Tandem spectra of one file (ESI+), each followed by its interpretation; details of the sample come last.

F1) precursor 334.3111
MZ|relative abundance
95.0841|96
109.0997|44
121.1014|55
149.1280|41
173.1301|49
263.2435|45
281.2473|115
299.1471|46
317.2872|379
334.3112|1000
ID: Best ion formula, uncertain: C22H40NO+. tR 195 s.

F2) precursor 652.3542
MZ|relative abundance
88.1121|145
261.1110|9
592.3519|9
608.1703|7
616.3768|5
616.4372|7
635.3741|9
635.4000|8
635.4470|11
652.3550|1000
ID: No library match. Ranked ion formulas (unconfirmed): C30H54NO14+ 0.09. Low-mass fragments fit 88.1121 C5H14N+. tR 207 s.

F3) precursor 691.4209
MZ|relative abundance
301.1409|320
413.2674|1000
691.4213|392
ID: Best ion formula, uncertain: C40H60NaO8+. A better scan would help confirm this. Confidence 0.90. tR 199 s.

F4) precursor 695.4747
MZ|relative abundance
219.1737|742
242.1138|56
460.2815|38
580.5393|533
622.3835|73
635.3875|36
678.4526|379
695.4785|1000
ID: Best ion formula, uncertain: C40H63N4O6+. tR 240 s.

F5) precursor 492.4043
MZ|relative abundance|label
102.1278|1000|C6H16N+
391.2808|38|
419.2439|63|
432.2519|33|
475.2776|41|
492.4046|869|C30H54NO4+ (precursor)
ID: Best ion formula, uncertain: C30H54NO4+. A better scan would help confirm this. Confidence 0.72. tR 204 s.

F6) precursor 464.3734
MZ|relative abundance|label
74.0970|431|C4H12N+
165.0903|1000|C10H13O2+
341.0233|69|
429.0905|104|
429.3744|914|
446.3734|33|
447.3884|31|
464.3759|973|C28H50NO4+ (precursor)
ID: Best ion formula, uncertain: C28H50NO4+. A better scan would help confirm this. Confidence 0.69. tR 214 s.

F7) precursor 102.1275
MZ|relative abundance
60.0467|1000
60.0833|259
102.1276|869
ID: Best ion formula, uncertain: C6H16N+. tR 200 s.

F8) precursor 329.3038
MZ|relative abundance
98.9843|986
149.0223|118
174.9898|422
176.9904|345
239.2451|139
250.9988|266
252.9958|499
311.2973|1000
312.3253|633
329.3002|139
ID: Likely formula C20H40O3 ([M+H]+, ion C20H41O3+). tR 234 s.

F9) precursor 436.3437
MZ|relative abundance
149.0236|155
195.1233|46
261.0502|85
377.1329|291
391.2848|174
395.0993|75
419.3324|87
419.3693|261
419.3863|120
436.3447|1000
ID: Best ion formula, uncertain: C26H46NO4+. A better scan would help confirm this. tR 210 s.

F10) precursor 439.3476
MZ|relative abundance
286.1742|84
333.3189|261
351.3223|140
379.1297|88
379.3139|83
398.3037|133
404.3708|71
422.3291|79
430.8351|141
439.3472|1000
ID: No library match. Formula: undetermined. tR 237 s.

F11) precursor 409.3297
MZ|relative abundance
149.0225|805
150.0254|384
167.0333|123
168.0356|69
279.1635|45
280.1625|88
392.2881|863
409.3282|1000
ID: Ion formula C23H46NaO4+; adduct and structure open. Another ion of the same compound would help confirm this. tR 242 s.

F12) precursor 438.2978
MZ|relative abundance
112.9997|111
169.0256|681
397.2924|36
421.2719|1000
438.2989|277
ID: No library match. Ranked ion formulas (unconfirmed): C21H45NO6P+ 0.73; C26H41NNaO3+ 0.17. Assuming C21H45NO6P+: main product ions: 421.2719 C21H42O6P+, 169.0256 C4H10O5P+, 112.9997 CH6O4P+. Mass differences fit NH3 to 421.2719. tR 198 s.

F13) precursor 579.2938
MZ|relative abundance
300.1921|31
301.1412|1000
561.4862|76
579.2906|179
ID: Best ion formula, uncertain: C32H44NaO8+. Confidence 0.73. tR 201 s.

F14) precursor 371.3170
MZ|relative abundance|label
59.0628|255|
101.0608|144|C5H9O2+
111.0432|242|C6H7O2+
129.0538|683|C6H9O3+
147.0634|199|
241.1798|235|C14H25O3+ loss of C8H18O
259.1917|198|C14H27O4+ loss of C8H16
311.2923|80|C20H39O2+ loss of C2H4O2
354.3437|202|
371.3154|1000|C22H43O4+ (precursor)
ID: [M+H]+ of C22H42O4; best candidate, uncertain: Di(2-ethylhexyl) adipate, CCCCC(CC)COC(=O)CCCCC(=O)OCC(CC)CCCC. Class: Fatty Acyls. Confidence 0.56. tR 242 s.
Candidates for C22H42O4 [M+H]+, with the chance of each: 56% Di(2-ethylhexyl) adipate, CCCCC(CC)COC(=O)CCCCC(=O)OCC(CC)CCCC; 12% Dioctyl adipate, CCCCCCCCOC(=O)CCCCC(=O)OCCCCCCCC; 4% bis(6-methylheptyl) hexanedioate, CC(C)CCCCCOC(=O)CCCCC(=O)OCCCCCC(C)C; 28% none of these

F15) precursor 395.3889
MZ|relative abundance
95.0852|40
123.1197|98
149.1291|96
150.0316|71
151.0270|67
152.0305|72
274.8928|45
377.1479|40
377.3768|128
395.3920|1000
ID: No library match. Formula: undetermined. Mass differences fit H2O to 377.3768. Low-mass fragments fit 95.0852 C7H11+. tR 223 s.

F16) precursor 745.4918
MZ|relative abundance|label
163.1115|38|C11H15O+
219.1741|914|C15H23O+
672.4016|31|
728.4673|163|C44H62N3O6+ loss of NH3
745.4922|1000|C44H65N4O6+ (precursor)
ID: [M+NH4]+ of C44H61N3O6; best candidate, uncertain: CC(C)(C)c1cc(Cn2c(=O)n(Cc3cc(C(C)(C)C)c(O)c(C(C)(C)C)c3)c(=O)n(Cc3cc(C(C)(C)C)c(O)c(C(C)(C)C)c3)c2=O)ccc1O. Confidence 0.67. tR 250 s.
Candidates for C44H61N3O6 [M+NH4]+, with the chance of each: 67% CC(C)(C)c1cc(Cn2c(=O)n(Cc3cc(C(C)(C)C)c(O)c(C(C)(C)C)c3)c(=O)n(Cc3cc(C(C)(C)C)c(O)c(C(C)(C)C)c3)c2=O)ccc1O; 33% none of these

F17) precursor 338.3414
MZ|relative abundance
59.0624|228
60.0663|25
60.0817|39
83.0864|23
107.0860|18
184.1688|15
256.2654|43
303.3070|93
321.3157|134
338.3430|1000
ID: Ion formula C22H44NO+; adduct and structure open. tR 244 s.

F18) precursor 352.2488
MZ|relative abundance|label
59.0607|43|
74.0970|1000|C4H12N+
247.1541|41|
279.0861|135|
318.2773|107|
335.3055|55|
335.3233|30|
352.2471|697|C20H34NO4+ (precursor)
ID: Ion formula C20H34NO4+; adduct and structure open. A better scan would help confirm this. Confidence 0.93. tR 200 s.

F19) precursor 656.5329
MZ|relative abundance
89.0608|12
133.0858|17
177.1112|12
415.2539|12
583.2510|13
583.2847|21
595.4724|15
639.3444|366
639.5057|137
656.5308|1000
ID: Best ion formula, uncertain: C34H74NO10+. A better scan would help confirm this. tR 197 s.

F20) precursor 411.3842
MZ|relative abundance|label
57.0725|19|
67.0559|50|
74.0971|25|
81.0710|23|C6H9+
88.1131|18|
109.1018|534|C8H13+
127.1109|103|C8H15O+
267.2694|40|C18H35O+ loss of C8H16O2
393.3788|202|
411.3840|1000|C26H51O3+ (precursor)
ID: Ion formula C26H51O3+; adduct and structure open. Class: Fatty Acyls. A better scan would help confirm this. Confidence 0.98. tR 272 s.

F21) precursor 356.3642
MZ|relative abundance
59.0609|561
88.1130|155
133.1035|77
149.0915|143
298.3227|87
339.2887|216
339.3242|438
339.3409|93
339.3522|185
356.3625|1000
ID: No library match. Formula: undetermined. Low-mass fragments fit 149.0915 C5H13N2O3+, 88.1130 C5H14N+, 59.0609 C2H7N2+. tR 221 s.

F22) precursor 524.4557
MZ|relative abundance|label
89.0599|33|
133.0851|36|
184.0724|164|
283.1753|59|C12H27O7+
453.3984|27|
471.4260|81|
489.4349|137|
506.3645|86|
507.4265|605|C28H59O7+ loss of NH3
524.4559|1000|C28H62NO7+ (precursor)
ID: Best ion formula, uncertain: C28H62NO7+. Confidence 0.89. tR 211 s.

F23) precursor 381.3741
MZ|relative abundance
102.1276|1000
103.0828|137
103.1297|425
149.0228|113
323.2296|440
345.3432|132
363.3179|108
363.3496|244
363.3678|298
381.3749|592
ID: Best ion formula, uncertain: C25H49O2+. tR 195 s.

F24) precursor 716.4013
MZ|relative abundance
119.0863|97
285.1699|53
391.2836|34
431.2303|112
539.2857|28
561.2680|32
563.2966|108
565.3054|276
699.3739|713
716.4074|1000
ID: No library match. Formula: undetermined. Mass differences fit NH3 to 699.3739. Low-mass fragments fit 119.0863 C9H11+. tR 250 s.

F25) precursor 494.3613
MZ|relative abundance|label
102.1266|53|C6H16N+
103.1341|43|
322.3484|252|C22H44N+ loss of C3H9O6P
340.3553|102|C22H46NO+ loss of C3H7O5P
434.2680|44|
434.3033|76|C22H45NO5P+ loss of C3H8O
476.2289|52|
476.3599|156|
477.4184|77|
494.3588|1000|C25H53NO6P+ (precursor)
ID: Probably LPE O-20:1, C25H52NO6P, as [M+H]+. A better scan would help confirm this. Confidence 0.83. tR 229 s.

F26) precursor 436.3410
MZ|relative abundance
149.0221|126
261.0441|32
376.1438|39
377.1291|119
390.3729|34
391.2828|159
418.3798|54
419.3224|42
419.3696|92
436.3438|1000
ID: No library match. Formula: undetermined. Mass differences fit C2H7N to 391.2828. tR 232 s.

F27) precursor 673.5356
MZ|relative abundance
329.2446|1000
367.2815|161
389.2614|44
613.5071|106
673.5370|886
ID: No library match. Ranked ion formulas (unconfirmed): C37H73N2O8+ 0.11. tR 194 s.

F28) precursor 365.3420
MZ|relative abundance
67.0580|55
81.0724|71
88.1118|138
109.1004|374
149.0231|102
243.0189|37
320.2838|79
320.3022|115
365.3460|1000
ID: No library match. Formula: undetermined. Mass differences fit C2H7N to 320.2838. Low-mass fragments fit 109.1004 C8H13+, 88.1118 C5H14N+. tR 216 s.

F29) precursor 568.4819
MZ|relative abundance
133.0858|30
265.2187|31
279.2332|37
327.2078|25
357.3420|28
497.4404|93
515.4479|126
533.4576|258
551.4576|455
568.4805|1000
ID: Best ion formula, uncertain: C30H66NO8+. This spectrum alone may not be enough to confirm it. tR 206 s.

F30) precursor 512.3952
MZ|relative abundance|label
327.2001|153|
363.3230|138|C24H43O2+ loss of C5H11NO4
379.3568|191|C25H47O2+ loss of C4H7NO4
381.3531|126|C28H45+ loss of CH9NO6
421.3670|430|C27H49O3+ loss of C2H5NO3
449.3654|172|
467.3734|310|C28H51O5+ loss of CH3NO
477.3499|185|
495.3700|425|C29H51O6+ loss of NH3
512.3975|1000|C29H54NO6+ (precursor)
ID: Likely formula C29H50O6 ([M+NH4]+, ion C29H54NO6+). Confidence 0.85. tR 229 s.

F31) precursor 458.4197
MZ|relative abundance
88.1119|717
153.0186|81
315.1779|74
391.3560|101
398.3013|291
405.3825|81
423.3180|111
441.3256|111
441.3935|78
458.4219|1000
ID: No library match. Formula: undetermined. Mass differences fit NH3 to 441.3935. Low-mass fragments fit 88.1119 C5H14N+. tR 252 s.

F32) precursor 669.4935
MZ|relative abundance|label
59.0621|10|
486.4268|104|
610.4188|161|C32H62NNaO6P+ loss of C3H9N
669.4894|1000|C35H71N2NaO6P+ (precursor)
ID: Likely formula C35H71N2O6P ([M+Na]+, ion C35H71N2NaO6P+). Class: Sphingolipids. Confidence 0.84. tR 261 s.

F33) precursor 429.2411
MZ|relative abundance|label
59.0608|19|
88.1144|6|
165.0899|171|C10H13O2+
179.1078|8|
205.1202|15|
334.3247|7|
362.3180|6|
394.3607|14|
412.3796|7|
429.2393|1000|C24H38KO4+ (precursor)
ID: Likely formula C24H38O4 ([M+K]+, ion C24H38KO4+). Another ion of the same compound would help confirm this. Confidence 0.75. tR 217 s.

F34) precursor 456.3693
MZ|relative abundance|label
315.3065|173|C23H39+ loss of C3H11NO5
333.3153|312|C23H41O+ loss of C3H9NO4
335.3339|65|
351.3259|465|C23H43O2+ loss of C3H7NO3
361.3124|128|
379.3213|95|C24H43O3+ loss of C2H7NO2
395.3524|71|C25H47O3+ loss of CH3NO2
415.2733|240|
439.3430|1000|C26H47O5+ loss of NH3
456.3689|715|C26H50NO5+ (precursor)
ID: Likely formula C26H46O5 ([M+NH4]+, ion C26H50NO5+). Confidence 0.89. tR 239 s.
Candidates for C26H46O5 [M+NH4]+, with the chance of each: 23% CCCCCCCCCCCCCCCCCC=C1CC(CO)(COC(C)=O)OC1=O; 77% none of these

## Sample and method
Study organism: Homo sapiens
Neuropathy: Neuropathy
Clinical group: Pre-diabetic
Method: reversed-phase LC-MS QTOF positive mode
Data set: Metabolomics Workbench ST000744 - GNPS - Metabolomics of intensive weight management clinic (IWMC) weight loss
